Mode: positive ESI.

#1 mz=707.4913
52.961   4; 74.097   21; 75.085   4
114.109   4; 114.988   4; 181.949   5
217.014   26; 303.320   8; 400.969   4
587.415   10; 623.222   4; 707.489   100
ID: Tentative composition C35H72NaO12+. This ion alone may not settle the call. Retention time: 10.6 min.

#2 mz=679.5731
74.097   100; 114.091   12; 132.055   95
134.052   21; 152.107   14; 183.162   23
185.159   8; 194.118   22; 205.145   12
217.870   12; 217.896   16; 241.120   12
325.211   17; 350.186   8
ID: Fragments with one fitting formula: 114.091 C6H12NO+, 74.097 C4H12N+. Retention time: 10.6 min.

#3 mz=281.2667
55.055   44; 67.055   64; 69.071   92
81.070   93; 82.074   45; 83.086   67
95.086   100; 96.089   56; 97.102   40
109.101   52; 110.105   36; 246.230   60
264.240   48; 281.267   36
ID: A weak lead: FA 18:2 amide, C18H33NO, [M+H]+. What was isolated is the M+1 isotope of that ion. Retention time: 10.7 min.

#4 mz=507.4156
69.071   21 C5H9+; 74.097   8 C4H12N+; 95.050   24 C6H7O+
96.081   25 C6H10N+; 98.097   16 C6H12N+; 112.076   82 C6H10NO+
114.092   79 C6H12NO+; 115.076   8 C6H11O2+; 132.102   100 C6H14NO2+
196.133   26 C11H18NO2+; 208.133   68 C12H18NO2+; 225.160   75 C12H21N2O2+
226.144   25 C12H20NO3+; 243.170   52 C12H23N2O3+
ID: Tentative composition C30H55N2O4+. Retention time: 10.7 min.

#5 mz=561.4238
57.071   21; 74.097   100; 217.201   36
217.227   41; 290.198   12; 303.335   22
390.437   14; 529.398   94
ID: Neutral losses: CH4O to 529.398. Fragments with one fitting formula: 74.097 C4H12N+. Retention time: 10.7 min.

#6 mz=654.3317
57.071   27 C4H9+; 74.097   100; 83.050   11 C5H7O+
147.117   13 C11H15+; 241.023   6 C3H15O8P2+; 303.312   7
303.347   9; 337.024   29 C11H15O8P2+; 393.085   15
469.119   11 C21H27O8P2+; 525.177   32; 581.243   76 C29H43O8P2+
613.809   6; 637.308   26 C33H51O8P2+
ID: Tentative composition C33H54NO8P2+. A better scan would help confirm this. Retention time: 10.8 min.

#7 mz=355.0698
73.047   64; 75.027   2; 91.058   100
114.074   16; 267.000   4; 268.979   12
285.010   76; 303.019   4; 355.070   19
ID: Reads as siloxane background ion. Retention time: 10.9 min.

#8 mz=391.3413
53.026   6; 57.071   34 C4H9+; 71.086   31 C5H11+
74.097   9; 85.102   19 C6H13+; 89.060   100
107.070   8 C4H11O3+; 133.086   22; 151.096   7
222.260   6; 294.130   6; 303.332   7
ID: Tentatively 2-[2-[2-(2-tetradecoxyethoxy)ethoxy]ethoxy]ethanol, CCCCCCCCCCCCCCOCCOCCOCCOCCO or a related isomer (C22H46O5, [M+H]+). Retention time: 11.0 min.
Possible structures for C22H46O5 [M+H]+ (probability): 2-[2-[2-(2-tetradecoxyethoxy)ethoxy]ethoxy]ethanol, CCCCCCCCCCCCCCOCCOCCOCCOCCO, p=0.63; something else, p=0.37

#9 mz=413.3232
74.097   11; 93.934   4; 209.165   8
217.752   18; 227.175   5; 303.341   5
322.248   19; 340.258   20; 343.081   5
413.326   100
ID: Ion formula C22H46NaO5+; adduct and structure open. This ion alone may not settle the call. Retention time: 11.0 min.

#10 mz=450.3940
57.071   11 C4H9+; 69.070   3; 74.097   100 C4H12N+
83.086   4 C6H11+; 93.070   15 C7H9+; 95.086   4
97.101   5 C7H13+; 107.086   5 C8H11+; 109.102   7 C8H13+
133.101   8 C10H13+; 151.112   9 C10H15O+; 168.138   15 C10H18NO+
265.252   3; 282.279   11 C18H36NO+
ID: Tentative composition C28H52NO3+. Retention time: 11.0 min.

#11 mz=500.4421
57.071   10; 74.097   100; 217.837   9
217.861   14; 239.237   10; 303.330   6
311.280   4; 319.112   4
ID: Tentative formulas, best first: C28H58N3O4+, score 0.16. Fragments with one fitting formula: 74.097 C4H12N+. Retention time: 11.0 min.

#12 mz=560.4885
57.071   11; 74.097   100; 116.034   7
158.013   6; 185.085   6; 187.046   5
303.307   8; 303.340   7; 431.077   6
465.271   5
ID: Tentative formulas, best first: C32H66NO6+, score 0.28. Fragments with one fitting formula: 74.097 C4H12N+. Retention time: 11.1 min.

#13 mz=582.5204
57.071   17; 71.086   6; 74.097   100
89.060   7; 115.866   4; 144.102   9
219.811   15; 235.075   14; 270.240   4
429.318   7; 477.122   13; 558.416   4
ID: Tentative formulas, best first: C34H68N3O4+, score 0.10. Fragments with one fitting formula: 89.060 C4H9O2+, 74.097 C4H12N+. Retention time: 11.1 min.

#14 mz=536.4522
57.071   12 C4H9+; 74.097   100 C4H12N+; 301.166   3
303.321   4; 344.711   3
ID: Tentative composition C29H62NO7+. This ion alone may not settle the call. Retention time: 11.1 min.

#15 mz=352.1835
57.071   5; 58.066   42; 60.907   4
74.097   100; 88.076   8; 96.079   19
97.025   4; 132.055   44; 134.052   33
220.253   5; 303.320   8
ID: Fragments with one fitting formula: 88.076 C4H10NO+, 74.097 C4H12N+. Retention time: 11.2 min.

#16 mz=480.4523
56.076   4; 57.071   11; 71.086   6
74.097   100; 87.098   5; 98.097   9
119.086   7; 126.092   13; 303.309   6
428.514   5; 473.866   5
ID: Tentative formulas, best first: C29H58N3O2+, score 0.45. Fragments with one fitting formula: 126.092 C7H12NO+, 119.086 C9H11+, 98.097 C6H12N+, 74.097 C4H12N+, 71.086 C5H11+. Retention time: 11.3 min.

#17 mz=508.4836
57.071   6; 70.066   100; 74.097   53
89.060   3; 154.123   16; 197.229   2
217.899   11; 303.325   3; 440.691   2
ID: Tentative formulas, best first: C31H62N3O2+, score 0.49. Fragments with one fitting formula: 154.123 C9H16NO+, 74.097 C4H12N+, 70.066 C4H8N+. Often a marker: 70.066 (proline immonium); isomers are possible. Retention time: 11.3 min.

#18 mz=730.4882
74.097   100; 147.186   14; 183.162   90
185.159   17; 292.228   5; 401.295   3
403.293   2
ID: Tentative formulas, best first: C42H68NO9+, score 0.39. Fragments with one fitting formula: 74.097 C4H12N+. Retention time: 11.4 min.

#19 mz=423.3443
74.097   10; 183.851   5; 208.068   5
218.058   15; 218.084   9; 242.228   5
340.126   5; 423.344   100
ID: Ion formula C24H48NaO4+; adduct and structure open. This ion alone may not settle the call. Retention time: 11.4 min.

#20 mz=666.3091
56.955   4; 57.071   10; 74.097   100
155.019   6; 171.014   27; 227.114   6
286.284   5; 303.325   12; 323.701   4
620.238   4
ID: Tentative formulas, best first: C26H53NO16P+, score 0.14. Fragments with one fitting formula: 74.097 C4H12N+. Retention time: 11.5 min.

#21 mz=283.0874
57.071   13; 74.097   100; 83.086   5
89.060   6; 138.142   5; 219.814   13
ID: Tentative formulas, best first: C16H12FN2O2+, score 0.40. Fragments with one fitting formula: 83.086 C6H11+, 74.097 C4H12N+. Retention time: 11.6 min.

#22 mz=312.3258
57.071   8 C4H9+; 69.071   2 C5H9+; 71.086   3 C5H11+
74.061   3 C3H8NO+; 74.097   2 C4H12N+; 83.086   2 C6H11+
85.102   1 C6H13+; 88.076   11 C4H10NO+; 100.076   1 C5H10NO+
102.092   9 C5H12NO+; 116.107   2 C6H14NO+; 218.085   2
218.112   2; 312.326   100 C20H42NO+ (precursor)
ID: Tentatively Icosanamide, CCCCCCCCCCCCCCCCCCCC(N)=O or a related isomer (C20H41NO, [M+H]+). Retention time: 11.7 min.
Possible structures for C20H41NO [M+H]+ (probability): Icosanamide, CCCCCCCCCCCCCCCCCCCC(N)=O, p=0.35; something else, p=0.65

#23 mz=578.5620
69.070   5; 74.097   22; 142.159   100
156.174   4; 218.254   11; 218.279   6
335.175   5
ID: Tentative formulas, best first: C36H72N3O2+, score 0.27. Fragments with one fitting formula: 142.159 C9H20N+, 74.097 C4H12N+. Retention time: 11.8 min.

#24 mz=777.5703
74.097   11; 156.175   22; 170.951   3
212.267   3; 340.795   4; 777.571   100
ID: Ion formula C40H82NaO12+; adduct and structure open. This ion alone may not settle the call. Retention time: 11.8 min.

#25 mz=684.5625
57.071   28 C4H9+; 71.086   27 C5H11+; 73.065   8 C4H9O+
74.097   16; 83.086   6 C6H11+; 85.102   19 C6H13+
87.044   10 C4H7O2+; 89.060   100; 97.102   7 C7H13+
107.071   5 C4H11O3+; 111.117   5 C8H15+; 133.086   47
177.112   10; 224.258   5
ID: Tentatively CCCCCCCCCCCCCCCCCCOCCOCCOCCOCCOCCOCCOCCOCCOCCO or a related isomer (C36H74O10, [M+NH4]+). Class: Organooxygen compounds. Retention time: 11.9 min.
Possible structures for C36H74O10 [M+NH4]+ (probability): CCCCCCCCCCCCCCCCCCOCCOCCOCCOCCOCCOCCOCCOCCOCCO, p=0.54; something else, p=0.46

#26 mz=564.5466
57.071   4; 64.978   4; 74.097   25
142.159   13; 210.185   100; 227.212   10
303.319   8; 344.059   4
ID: Tentative formulas, best first: C35H70N3O2+, score 0.51. Top candidate: [M+H]+ of C35H69N3O2. Assuming C35H70N3O2+: main product ions: 227.212 C13H27N2O+, 210.185 C13H24NO+, 142.159 C9H20N+, 74.097 C4H12N+, 57.071 C4H9+. Retention time: 11.9 min.

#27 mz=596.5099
57.071   31 C4H9+; 69.070   4 C5H9+; 71.086   28 C5H11+
74.097   23; 85.102   19 C6H13+; 89.060   100
97.101   4; 99.117   5 C7H15+; 111.118   5 C8H15+
133.086   37; 154.124   5 C9H16NO+; 171.149   6
177.113   10; 303.317   5
ID: Tentative composition C32H70NO8+. Retention time: 11.9 min.

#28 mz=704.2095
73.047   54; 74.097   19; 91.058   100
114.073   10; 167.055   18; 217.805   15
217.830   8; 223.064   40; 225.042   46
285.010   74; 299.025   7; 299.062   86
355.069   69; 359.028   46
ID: Reads as siloxane background ion. Retention time: 12.1 min.

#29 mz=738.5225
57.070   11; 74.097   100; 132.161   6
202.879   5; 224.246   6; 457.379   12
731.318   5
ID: Fragments with one fitting formula: 74.097 C4H12N+, 57.070 C4H9+. Retention time: 12.1 min.

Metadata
Source given for the study: environmental samples
Mass spectrometer: Q Exactive HF
Study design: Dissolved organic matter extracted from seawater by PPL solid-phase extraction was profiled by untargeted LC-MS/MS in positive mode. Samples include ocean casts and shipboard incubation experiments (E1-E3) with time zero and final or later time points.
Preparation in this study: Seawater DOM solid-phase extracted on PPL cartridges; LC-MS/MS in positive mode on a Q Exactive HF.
Sample: extract: PPL solid-phase extraction; method: LC-MS/MS positive mode, Q Exactive HF; setting: incubation experiment E1; material: seawater dissolved organic matter
Title: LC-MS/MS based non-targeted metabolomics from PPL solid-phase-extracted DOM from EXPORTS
Keywords: DOM, LC-MS/MS
